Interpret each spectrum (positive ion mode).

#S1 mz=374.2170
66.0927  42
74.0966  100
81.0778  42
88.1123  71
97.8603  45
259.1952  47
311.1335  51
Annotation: Best ion formula, uncertain: C18H32NO7+. A better scan would help confirm this. The spectrum may be mixed. tR 1661 s. Energy setting: 30.

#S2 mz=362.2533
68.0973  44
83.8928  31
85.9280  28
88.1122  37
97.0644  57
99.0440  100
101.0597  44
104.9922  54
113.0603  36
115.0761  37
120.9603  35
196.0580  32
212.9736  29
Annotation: Best ion formula, uncertain: C18H36NO6+. A better scan would help confirm this. The spectrum may be mixed. tR 1659 s. Energy setting: 30.

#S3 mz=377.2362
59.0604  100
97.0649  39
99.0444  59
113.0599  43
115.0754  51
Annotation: Best ion formula, uncertain: C18H34NO7+. What was isolated is the M+1 isotope of that ion. The spectrum may be mixed. tR 1662 s. Energy setting: 30.

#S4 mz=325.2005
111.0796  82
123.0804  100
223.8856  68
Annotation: Composition C18H29O5+; not identified further. A better scan would help confirm this. The spectrum may be mixed. tR 1660 s. Energy setting: 30.
Fragment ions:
m/z 111.0796 C7H11O+
m/z 123.0804 C8H11O+

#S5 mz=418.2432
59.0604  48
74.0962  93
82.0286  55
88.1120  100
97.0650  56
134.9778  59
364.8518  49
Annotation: Best ion formula, uncertain: C20H36NO8+. This ion alone may not settle the call. The spectrum may be mixed. tR 1658 s. Energy setting: 30.
Fragment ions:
m/z 74.0962 C4H12N+
m/z 82.0286 C4H4NO+
m/z 88.1120 C5H14N+
m/z 97.0650 C6H9O+

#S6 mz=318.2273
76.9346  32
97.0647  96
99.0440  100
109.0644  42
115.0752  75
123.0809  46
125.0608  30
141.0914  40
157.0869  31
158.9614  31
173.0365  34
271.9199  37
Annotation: Best ion formula, uncertain: C16H32NO5+. A better scan would help confirm this. The spectrum may be mixed. tR 1662 s. Energy setting: 30.
Fragment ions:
m/z 97.0647 C6H9O+
m/z 99.0440 C5H7O2+
m/z 109.0644 C7H9O+
m/z 115.0752 C6H11O2+
m/z 123.0809 C8H11O+
m/z 141.0914 C8H13O2+

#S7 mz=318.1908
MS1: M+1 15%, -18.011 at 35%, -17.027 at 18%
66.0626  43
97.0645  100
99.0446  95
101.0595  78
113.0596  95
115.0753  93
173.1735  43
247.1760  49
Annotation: Best ion formula, uncertain: C15H28NO6+. tR 1663 s. Energy setting: 30.
Fragment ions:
m/z 97.0645 C6H9O+
m/z 99.0446 C5H7O2+
m/z 101.0595 C5H9O2+
m/z 113.0596 C6H9O2+
m/z 115.0753 C6H11O2+

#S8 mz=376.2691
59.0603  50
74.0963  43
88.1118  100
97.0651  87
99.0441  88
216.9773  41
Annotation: Best ion formula, uncertain: C19H38NO6+. A better scan would help confirm this. The spectrum may be mixed. tR 1662 s. Energy setting: 30.
Fragment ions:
m/z 74.0963 C4H12N+
m/z 88.1118 C5H14N+
m/z 97.0651 C6H9O+
m/z 99.0441 C5H7O2+

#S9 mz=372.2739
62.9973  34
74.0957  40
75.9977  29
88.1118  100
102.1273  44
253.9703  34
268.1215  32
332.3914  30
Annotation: Best ion formula, uncertain: C20H38NO5+. The spectrum may be mixed. tR 1660 s. Energy setting: 30.
Chance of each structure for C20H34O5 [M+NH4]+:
PGD1, CCCCCC(O)C=CC1C(=O)CC(O)C1CCCCCCC(=O)O, p=10%
none of these, p=90%
Fragment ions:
m/z 74.0957 C4H12N+
m/z 88.1118 C5H14N+
m/z 102.1273 C6H16N+

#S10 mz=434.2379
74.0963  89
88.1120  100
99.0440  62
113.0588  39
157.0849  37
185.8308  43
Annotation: Best ion formula, uncertain: C20H36NO9+. A better scan would help confirm this. The spectrum may be mixed. tR 1659 s. Energy setting: 30.
Fragment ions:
m/z 74.0963 C4H12N+
m/z 88.1120 C5H14N+
m/z 99.0440 C5H7O2+
m/z 113.0588 C6H9O2+
m/z 157.0849 C8H13O3+

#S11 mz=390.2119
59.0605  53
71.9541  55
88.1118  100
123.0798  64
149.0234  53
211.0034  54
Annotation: Best ion formula, uncertain: C18H32NO8+. A better scan would help confirm this. The spectrum may be mixed. tR 1662 s. Energy setting: 30.
Fragment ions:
m/z 123.0798 C8H11O+
m/z 149.0234 C8H5O3+

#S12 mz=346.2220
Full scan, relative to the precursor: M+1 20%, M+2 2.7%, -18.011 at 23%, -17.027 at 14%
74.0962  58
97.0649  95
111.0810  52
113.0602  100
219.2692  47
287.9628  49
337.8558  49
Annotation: Best ion formula, uncertain: C17H32NO6+. tR 1660 s. Energy setting: 30.
Fragment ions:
m/z 74.0962 C4H12N+
m/z 97.0649 C6H9O+
m/z 111.0810 C7H11O+
m/z 113.0602 C6H9O2+

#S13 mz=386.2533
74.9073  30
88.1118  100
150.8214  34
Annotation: Best ion formula, uncertain: C20H36NO6+. The spectrum may be mixed. tR 1660 s. Energy setting: 30.
Fragment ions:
m/z 88.1118 C5H14N+

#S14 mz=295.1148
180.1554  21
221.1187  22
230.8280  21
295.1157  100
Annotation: Best ion formula, uncertain: C13H20NaO6+. This ion alone may not settle the call. The spectrum may be mixed. tR 1659 s. Energy setting: 30.

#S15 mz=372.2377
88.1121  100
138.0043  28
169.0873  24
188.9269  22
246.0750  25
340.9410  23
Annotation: Best ion formula, uncertain: C19H34NO6+. This ion alone may not settle the call. The spectrum may be mixed. tR 1659 s. Energy setting: 30.
Fragment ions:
m/z 88.1121 C5H14N+
m/z 169.0873 C12H11N+•

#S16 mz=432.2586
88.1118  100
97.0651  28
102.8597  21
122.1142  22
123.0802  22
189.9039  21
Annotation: Best ion formula, uncertain: C21H38NO8+. A better scan would help confirm this. The spectrum may be mixed. tR 1658 s. Energy setting: 30.
Fragment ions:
m/z 88.1118 C5H14N+
m/z 97.0651 C6H9O+
m/z 123.0802 C8H11O+

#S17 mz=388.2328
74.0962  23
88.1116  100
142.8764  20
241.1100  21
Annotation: Best ion formula, uncertain: C19H34NO7+. A better scan would help confirm this. The spectrum may be mixed. tR 1662 s. Energy setting: 30.
Fragment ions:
m/z 74.0962 C4H12N+
m/z 88.1116 C5H14N+

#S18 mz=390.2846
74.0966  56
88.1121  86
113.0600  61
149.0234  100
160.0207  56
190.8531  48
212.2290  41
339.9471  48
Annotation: Best ion formula, uncertain: C20H40NO6+. A better scan would help confirm this. The spectrum may be mixed. tR 1660 s. Energy setting: 30.
Fragment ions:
m/z 74.0966 C4H12N+
m/z 88.1121 C5H14N+
m/z 113.0600 C6H9O2+
m/z 149.0234 C8H5O3+

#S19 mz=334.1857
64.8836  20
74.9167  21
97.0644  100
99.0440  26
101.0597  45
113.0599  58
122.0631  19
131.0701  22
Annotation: C15H28NO7+; most likely C15H24O7 as [M+NH4]+. No structure assigned. The spectrum may be mixed. tR 1660 s. Energy setting: 30.
Fragment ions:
m/z 97.0644 C6H9O+
m/z 99.0440 C5H7O2+
m/z 101.0597 C5H9O2+
m/z 113.0599 C6H9O2+
m/z 131.0701 C6H11O3+

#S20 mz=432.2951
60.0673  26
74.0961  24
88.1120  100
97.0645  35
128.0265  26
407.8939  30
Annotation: Best ion formula, uncertain: C22H42NO7+. A better scan would help confirm this. The spectrum may be mixed. tR 1663 s. Energy setting: 30.
Fragment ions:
m/z 74.0961 C4H12N+
m/z 88.1120 C5H14N+
m/z 97.0645 C6H9O+

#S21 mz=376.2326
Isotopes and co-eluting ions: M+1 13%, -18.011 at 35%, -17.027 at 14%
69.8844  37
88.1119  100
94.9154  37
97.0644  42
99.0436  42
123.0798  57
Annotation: Best ion formula, uncertain: C18H34NO7+. tR 1663 s. Energy setting: 30.
Fragment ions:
m/z 88.1119 C5H14N+
m/z 97.0644 C6H9O+
m/z 99.0436 C5H7O2+
m/z 123.0798 C8H11O+

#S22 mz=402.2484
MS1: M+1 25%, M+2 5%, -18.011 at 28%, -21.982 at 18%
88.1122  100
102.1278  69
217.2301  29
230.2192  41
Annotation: Best ion formula, uncertain: C20H36NO7+. A better scan would help confirm this. tR 1661 s. Energy setting: 30.
Fragment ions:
m/z 88.1122 C5H14N+
m/z 102.1278 C6H16N+

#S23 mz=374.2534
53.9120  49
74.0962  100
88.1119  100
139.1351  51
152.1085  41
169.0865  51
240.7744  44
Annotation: Best ion formula, uncertain: C19H36NO6+. A better scan would help confirm this. The spectrum may be mixed. tR 1663 s. Energy setting: 30.
Fragment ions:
m/z 74.0962 C4H12N+
m/z 88.1119 C5H14N+
m/z 169.0865 C9H13O3+

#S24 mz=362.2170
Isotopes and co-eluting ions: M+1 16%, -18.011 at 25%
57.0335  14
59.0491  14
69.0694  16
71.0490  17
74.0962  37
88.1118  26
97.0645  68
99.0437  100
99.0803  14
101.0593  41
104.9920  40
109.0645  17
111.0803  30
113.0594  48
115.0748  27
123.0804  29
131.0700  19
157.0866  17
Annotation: Best ion formula, uncertain: C17H32NO7+. tR 1663 s. Energy setting: 30.
Chance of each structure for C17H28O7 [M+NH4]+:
Monic acid A, CC(=CC(=O)O)CC1OCC(CC2OC2C(C)C(C)O)C(O)C1O, p=20%
none of these, p=80%
Fragment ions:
m/z 57.0335 C3H5O+
m/z 59.0491 C3H7O+
m/z 69.0694 C5H9+
m/z 71.0490 C4H7O+
m/z 74.0962 C4H12N+
m/z 88.1118 C5H14N+
m/z 97.0645 C6H9O+
m/z 99.0437 C5H7O2+
m/z 99.0803 C6H11O+
m/z 101.0593 C5H9O2+
m/z 109.0645 C7H9O+
m/z 111.0803 C7H11O+
m/z 113.0594 C6H9O2+
m/z 115.0748 C6H11O2+
m/z 123.0804 C8H11O+
m/z 131.0700 C6H11O3+
m/z 157.0866 C8H13O3+

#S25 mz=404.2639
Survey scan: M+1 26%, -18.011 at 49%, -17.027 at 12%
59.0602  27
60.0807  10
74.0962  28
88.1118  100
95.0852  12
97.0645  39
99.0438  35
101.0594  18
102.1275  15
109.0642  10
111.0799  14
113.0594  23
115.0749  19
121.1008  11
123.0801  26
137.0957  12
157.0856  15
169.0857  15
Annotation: Best ion formula, uncertain: C20H38NO7+. tR 1661 s. Energy setting: 30.
Fragment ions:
m/z 60.0807 C3H10N+
m/z 74.0962 C4H12N+
m/z 88.1118 C5H14N+
m/z 95.0852 C7H11+
m/z 97.0645 C6H9O+
m/z 99.0438 C5H7O2+
m/z 101.0594 C5H9O2+
m/z 102.1275 C6H16N+
m/z 109.0642 C7H9O+
m/z 111.0799 C7H11O+
m/z 113.0594 C6H9O2+
m/z 115.0749 C6H11O2+
m/z 121.1008 C9H13+
m/z 123.0801 C8H11O+
m/z 137.0957 C9H13O+
m/z 157.0856 C8H13O3+
m/z 169.0857 C9H13O3+

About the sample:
Source: Caenorhabditis elegans
Acquired on: Thermo Orbitrap ID-X Tribrid
Study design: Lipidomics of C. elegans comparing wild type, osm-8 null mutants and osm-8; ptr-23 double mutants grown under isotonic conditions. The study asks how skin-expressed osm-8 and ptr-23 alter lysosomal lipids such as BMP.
Time: day 1 adult
Material: whole worms (day 1 adults)
Method: positive mode lipidomics, C18
Medium: NGM plates with OP50, 51 mM NaCl
Genotype: wild type
Dataset: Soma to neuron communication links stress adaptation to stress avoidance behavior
